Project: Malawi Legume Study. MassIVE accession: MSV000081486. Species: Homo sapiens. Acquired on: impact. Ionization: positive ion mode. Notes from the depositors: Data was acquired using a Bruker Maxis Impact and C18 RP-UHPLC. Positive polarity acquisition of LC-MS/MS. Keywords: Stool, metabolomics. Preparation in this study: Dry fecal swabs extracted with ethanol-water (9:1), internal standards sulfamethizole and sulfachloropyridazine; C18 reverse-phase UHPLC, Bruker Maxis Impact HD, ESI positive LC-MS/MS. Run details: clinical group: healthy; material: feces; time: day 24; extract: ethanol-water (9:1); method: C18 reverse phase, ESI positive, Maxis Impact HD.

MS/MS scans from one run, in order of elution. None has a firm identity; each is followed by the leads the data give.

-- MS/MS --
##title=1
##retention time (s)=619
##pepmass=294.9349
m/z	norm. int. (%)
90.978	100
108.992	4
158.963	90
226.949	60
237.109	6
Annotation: Reads as inorganic or metal-containing ion.

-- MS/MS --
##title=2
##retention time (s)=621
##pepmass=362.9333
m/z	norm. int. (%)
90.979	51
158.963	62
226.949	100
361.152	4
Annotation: Probably not a sample metabolite as such: salt cluster ion, C2H9O10SNa6+.

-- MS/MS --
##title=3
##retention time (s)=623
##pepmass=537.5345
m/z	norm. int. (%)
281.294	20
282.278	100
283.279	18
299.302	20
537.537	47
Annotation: Tentatively N-[2-(hexadecanoylamino)ethyl]hexadecanamide, CCCCCCCCCCCCCCCC(=O)NCCNC(=O)CCCCCCCCCCCCCCC or a related isomer (C34H68N2O2, [M+H]+). A better scan would help confirm this.
Peak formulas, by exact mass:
  m/z 537.537 precursor
  m/z 282.278 C18H36NO+
  m/z 281.294 C18H37N2+
Chance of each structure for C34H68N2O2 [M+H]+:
  N-[2-(hexadecanoylamino)ethyl]hexadecanamide, CCCCCCCCCCCCCCCC(=O)NCCNC(=O)CCCCCCCCCCCCCCC: 0.59
  not listed: 0.41

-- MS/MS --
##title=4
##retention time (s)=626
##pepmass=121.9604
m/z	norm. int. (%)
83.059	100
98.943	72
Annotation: Reads as inorganic or metal-containing ion. A better scan would help confirm this.

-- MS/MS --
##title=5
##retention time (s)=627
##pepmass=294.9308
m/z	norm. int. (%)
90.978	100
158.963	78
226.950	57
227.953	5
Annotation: Reads as inorganic or metal-containing ion.

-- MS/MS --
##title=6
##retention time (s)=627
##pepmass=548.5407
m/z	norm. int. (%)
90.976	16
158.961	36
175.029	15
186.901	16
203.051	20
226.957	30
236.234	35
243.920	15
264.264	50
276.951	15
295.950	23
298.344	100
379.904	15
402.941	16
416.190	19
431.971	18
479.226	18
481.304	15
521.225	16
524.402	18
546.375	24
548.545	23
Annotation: Ion formula probably C36H70NO2+. Much of the strong signal is not assigned to this ion.

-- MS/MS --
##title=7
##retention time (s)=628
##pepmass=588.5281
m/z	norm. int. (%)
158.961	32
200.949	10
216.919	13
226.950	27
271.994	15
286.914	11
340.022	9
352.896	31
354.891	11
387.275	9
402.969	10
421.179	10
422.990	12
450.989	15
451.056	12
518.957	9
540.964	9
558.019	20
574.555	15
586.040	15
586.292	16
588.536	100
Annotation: The ion is C36H71NNaO3+. This ion alone may not settle the call.

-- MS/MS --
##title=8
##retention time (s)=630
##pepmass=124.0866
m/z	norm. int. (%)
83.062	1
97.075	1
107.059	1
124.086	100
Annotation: The ion is C6H10N3+. A better scan would help confirm this.
